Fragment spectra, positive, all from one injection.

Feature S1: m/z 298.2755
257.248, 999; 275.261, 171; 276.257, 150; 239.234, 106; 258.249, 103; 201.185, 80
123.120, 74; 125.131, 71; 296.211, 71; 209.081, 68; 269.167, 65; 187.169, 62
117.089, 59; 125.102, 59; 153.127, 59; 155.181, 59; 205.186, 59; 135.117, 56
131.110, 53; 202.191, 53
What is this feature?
Ion formula probably C18H36NO2+. A better scan would help confirm this. Elutes at 1.1 min.
Annotated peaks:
117.089 = C6H13O2+
125.131 = C9H17+
135.117 = C10H15+
153.127 = C10H17O+
187.169 = C11H23O2+
201.185 = C12H25O2+
239.234 = C16H31O+
257.248 = C16H33O2+

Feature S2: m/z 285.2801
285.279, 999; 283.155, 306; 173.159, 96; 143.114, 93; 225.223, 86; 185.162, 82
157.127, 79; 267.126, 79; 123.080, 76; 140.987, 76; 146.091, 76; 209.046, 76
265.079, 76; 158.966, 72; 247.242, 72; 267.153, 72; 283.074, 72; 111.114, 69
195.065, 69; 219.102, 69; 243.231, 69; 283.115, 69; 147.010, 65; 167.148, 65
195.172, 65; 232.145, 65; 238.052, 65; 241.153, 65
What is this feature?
Ion formula probably C18H37O2+. A better scan would help confirm this. Elutes at 2.4 min.

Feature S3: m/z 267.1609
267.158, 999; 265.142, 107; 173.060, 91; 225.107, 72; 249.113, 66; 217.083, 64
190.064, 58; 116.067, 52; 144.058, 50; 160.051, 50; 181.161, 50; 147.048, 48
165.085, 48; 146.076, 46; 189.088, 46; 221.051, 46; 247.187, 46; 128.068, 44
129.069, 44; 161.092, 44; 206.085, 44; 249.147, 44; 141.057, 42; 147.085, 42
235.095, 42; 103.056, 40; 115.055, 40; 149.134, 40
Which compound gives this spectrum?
Ion formula probably C15H23O4+. A better scan would help confirm this. Elutes at 2.8 min.

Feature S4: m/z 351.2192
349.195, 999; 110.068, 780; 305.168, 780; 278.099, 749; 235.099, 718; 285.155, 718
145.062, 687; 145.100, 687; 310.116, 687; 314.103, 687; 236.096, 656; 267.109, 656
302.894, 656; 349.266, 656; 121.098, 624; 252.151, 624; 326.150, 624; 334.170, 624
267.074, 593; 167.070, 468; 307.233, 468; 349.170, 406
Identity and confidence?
Ion formula probably C20H31O5+. A better scan would help confirm this. Elutes at 3.3 min.

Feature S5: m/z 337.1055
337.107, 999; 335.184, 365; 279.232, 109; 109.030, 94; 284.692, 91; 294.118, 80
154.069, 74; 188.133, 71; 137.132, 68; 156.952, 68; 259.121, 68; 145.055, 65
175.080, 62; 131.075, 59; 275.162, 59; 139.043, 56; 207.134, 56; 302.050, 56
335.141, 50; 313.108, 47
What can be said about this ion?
The ion is C18H18NaO5+. This ion alone may not settle the call. Elutes at 3.3 min.

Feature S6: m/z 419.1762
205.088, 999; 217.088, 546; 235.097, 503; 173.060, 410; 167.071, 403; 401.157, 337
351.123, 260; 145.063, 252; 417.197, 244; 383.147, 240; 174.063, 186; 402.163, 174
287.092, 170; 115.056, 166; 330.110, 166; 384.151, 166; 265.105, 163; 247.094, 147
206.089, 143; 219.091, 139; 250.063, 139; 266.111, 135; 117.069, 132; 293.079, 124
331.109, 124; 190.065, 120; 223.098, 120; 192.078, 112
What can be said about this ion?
Likely metal adduct ion. Elutes at 3.6 min.

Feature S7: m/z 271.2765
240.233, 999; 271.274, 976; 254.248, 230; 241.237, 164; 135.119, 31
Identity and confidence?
C16H35N2O+; most likely C16H34N2O as [M+H]+. No structure assigned. Elutes at 4.5 min.
Ranked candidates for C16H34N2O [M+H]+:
0.30 N-[3-(methylamino)propyl]dodecanamide, CCCCCCCCCCCC(=O)NCCCNC
0.07 N-(3-aminopropyl)-N-methyldodecanamide, CCCCCCCCCCCC(=O)N(C)CCCN
0.63 none of these
Annotated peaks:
240.233 = C15H30NO+
254.248 = C16H32NO+
271.274 = C16H35N2O+ precursor

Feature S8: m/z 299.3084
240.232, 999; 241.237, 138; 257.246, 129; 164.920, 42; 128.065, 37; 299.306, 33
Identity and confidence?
Ion formula probably C18H39N2O+. A better scan would help confirm this. Elutes at 4.5 min.
Annotated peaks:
240.232 = C15H30NO+
299.306 = C18H39N2O+ precursor

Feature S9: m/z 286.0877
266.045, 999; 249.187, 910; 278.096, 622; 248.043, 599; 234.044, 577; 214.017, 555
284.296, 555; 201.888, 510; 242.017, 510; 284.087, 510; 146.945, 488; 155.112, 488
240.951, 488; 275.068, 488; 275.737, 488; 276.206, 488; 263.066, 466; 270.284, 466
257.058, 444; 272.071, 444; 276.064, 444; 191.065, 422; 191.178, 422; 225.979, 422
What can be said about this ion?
Ion formula probably C16H13FNO3+. A better scan would help confirm this. Some main peaks are unassigned, so the spectrum may be mixed. Elutes at 4.8 min.

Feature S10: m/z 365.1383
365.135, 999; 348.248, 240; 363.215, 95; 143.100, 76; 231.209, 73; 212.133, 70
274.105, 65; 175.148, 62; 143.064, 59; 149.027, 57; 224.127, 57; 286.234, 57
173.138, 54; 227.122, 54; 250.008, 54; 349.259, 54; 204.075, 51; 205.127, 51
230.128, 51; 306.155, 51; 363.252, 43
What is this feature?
Ion formula probably C20H22NaO5+. This ion alone may not settle the call. Elutes at 5.0 min.

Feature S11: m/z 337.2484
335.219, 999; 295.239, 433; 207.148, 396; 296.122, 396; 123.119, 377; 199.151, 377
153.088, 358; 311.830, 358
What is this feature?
Ion formula probably C19H33N2O3+. Elutes at 5.1 min.

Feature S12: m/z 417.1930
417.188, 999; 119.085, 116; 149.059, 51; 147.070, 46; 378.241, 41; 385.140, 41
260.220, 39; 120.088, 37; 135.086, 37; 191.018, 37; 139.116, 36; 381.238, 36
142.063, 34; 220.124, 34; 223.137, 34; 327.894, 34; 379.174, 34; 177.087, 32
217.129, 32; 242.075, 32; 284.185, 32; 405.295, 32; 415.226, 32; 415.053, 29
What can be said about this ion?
Ion formula probably C23H29O7+. A better scan would help confirm this. Elutes at 5.2 min.

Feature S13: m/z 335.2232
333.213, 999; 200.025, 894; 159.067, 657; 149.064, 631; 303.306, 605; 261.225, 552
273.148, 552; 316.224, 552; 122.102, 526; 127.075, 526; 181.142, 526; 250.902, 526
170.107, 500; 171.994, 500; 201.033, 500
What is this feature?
Ion formula probably C20H31O4+. A better scan would help confirm this. Elutes at 5.3 min.

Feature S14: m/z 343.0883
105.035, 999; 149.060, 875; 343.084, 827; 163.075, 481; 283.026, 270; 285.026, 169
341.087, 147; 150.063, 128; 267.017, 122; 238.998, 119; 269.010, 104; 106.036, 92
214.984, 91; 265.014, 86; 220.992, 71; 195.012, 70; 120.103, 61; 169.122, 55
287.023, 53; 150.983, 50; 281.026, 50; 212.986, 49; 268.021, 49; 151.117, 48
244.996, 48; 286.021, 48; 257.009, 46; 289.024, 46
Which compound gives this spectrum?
Likely calcium adduct ion: CaC14H23O5S+. Elutes at 5.4 min.

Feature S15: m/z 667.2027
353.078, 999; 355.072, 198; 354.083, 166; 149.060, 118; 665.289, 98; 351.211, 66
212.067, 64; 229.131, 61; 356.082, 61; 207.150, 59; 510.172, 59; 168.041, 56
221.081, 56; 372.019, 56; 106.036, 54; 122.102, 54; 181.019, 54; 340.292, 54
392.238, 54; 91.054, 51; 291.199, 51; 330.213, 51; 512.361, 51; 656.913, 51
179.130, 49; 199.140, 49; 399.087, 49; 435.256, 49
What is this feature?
Ion formula probably C32H36NaO14+. A better scan would help confirm this. Elutes at 5.4 min.
Annotated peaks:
91.054 = C7H7+
149.060 = C9H9O2+
221.081 = C12H13O4+

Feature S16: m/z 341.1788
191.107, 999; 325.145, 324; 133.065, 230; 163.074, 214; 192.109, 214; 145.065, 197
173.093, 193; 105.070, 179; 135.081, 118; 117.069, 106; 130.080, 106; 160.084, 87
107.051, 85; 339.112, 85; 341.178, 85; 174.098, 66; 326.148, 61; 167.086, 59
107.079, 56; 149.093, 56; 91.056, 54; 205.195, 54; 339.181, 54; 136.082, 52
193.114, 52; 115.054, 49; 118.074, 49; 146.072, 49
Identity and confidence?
[M+H]+ of C21H24O4; a weak lead is Bisphenol A diglycidyl ether, CC(C)(c1ccc(OCC2CO2)cc1)c1ccc(OCC2CO2)cc1 or something close to it. Elutes at 5.6 min.
Ranked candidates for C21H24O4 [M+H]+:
0.26 Bisphenol A diglycidyl ether, CC(C)(c1ccc(OCC2CO2)cc1)c1ccc(OCC2CO2)cc1
0.74 none of these
Annotated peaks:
91.056 = C7H7+
105.070 = C8H9+
115.054 = C9H7+
117.069 = C9H9+
133.065 = C9H9O+
135.081 = C9H11O+
145.065 = C10H9O+
163.074 = C10H11O2+
167.086 = C13H11+
173.093 = C12H13O+
191.107 = C12H15O2+
325.145 = C20H21O4+

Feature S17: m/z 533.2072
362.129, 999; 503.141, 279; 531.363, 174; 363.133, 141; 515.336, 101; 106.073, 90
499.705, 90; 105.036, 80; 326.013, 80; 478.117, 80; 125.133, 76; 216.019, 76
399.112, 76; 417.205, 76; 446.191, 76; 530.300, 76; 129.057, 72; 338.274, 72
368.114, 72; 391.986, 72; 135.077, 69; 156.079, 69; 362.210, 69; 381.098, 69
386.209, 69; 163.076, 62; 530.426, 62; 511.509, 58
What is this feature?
[M+H]+ of C26H25FN8O4, probably C#CCN(Cc1cc2c(=O)[nH]c(C)nc2cc1C)c1ccc(C(=O)NC(CCc2nn[nH]n2)C(=O)O)c(F)c1. Elutes at 5.9 min.
Ranked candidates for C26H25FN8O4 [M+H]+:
0.83 C#CCN(Cc1cc2c(=O)[nH]c(C)nc2cc1C)c1ccc(C(=O)NC(CCc2nn[nH]n2)C(=O)O)c(F)c1
0.17 none of these
Annotated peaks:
125.133 = C9H17+
129.057 = C4H6FN4+
362.210 = C20H24N7+
386.209 = C22H24N7+

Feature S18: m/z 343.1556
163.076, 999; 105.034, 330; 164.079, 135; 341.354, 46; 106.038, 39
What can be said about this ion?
Likely Di(propylene glycol) dibenzoate, CC(COCC(C)OC(=O)c1ccccc1)OC(=O)c1ccccc1 or a close isomer (C20H22O5, [M+H]+). Elutes at 5.9 min.
Ranked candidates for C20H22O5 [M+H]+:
0.31 Di(propylene glycol) dibenzoate, CC(COCC(C)OC(=O)c1ccccc1)OC(=O)c1ccccc1
0.11 2-(2-benzoyloxypropoxy)propyl benzoate, CC(COC(=O)c1ccccc1)OCC(C)OC(=O)c1ccccc1
0.10 3-(3-benzoyloxypropoxy)propyl benzoate, O=C(OCCCOCCCOC(=O)c1ccccc1)c1ccccc1
0.09 2-(1-benzoyloxypropan-2-yloxy)propyl benzoate, CC(COC(=O)c1ccccc1)OC(C)COC(=O)c1ccccc1
0.39 none of these
Annotated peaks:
105.034 = C7H5O+
163.076 = C10H11O2+

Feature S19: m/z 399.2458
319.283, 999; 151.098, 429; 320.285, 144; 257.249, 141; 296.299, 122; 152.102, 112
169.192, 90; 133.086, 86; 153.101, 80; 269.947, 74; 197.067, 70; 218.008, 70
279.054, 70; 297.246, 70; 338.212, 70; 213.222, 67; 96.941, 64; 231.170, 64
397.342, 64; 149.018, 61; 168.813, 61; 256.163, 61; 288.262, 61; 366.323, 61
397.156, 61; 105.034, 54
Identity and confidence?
Ion formula probably C18H40O7P+. A better scan would help confirm this. Elutes at 6.3 min.
Ranked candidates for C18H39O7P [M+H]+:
0.19 Tri(butoxyethyl)phosphate, CCCCOCCOP(=O)(OCCOCCCC)OCCOCCCC
0.03 tris[1-(2-methylpropoxy)ethyl] phosphate, CC(C)COC(C)OP(=O)(OC(C)OCC(C)C)OC(C)OCC(C)C
0.03 tris(1-propoxypropyl) phosphate, CCCOC(CC)OP(=O)(OC(CC)OCCC)OC(CC)OCCC
0.75 none of these
Annotated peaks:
105.034 = C7H5O+
133.086 = C6H13O3+
151.098 = C6H15O4+
169.192 = C12H25+
213.222 = C14H29O+
257.249 = C16H33O2+
319.283 = C18H39O4+

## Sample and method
Source: Homo sapiens
Instrument: maXis
Material: skin swab
Data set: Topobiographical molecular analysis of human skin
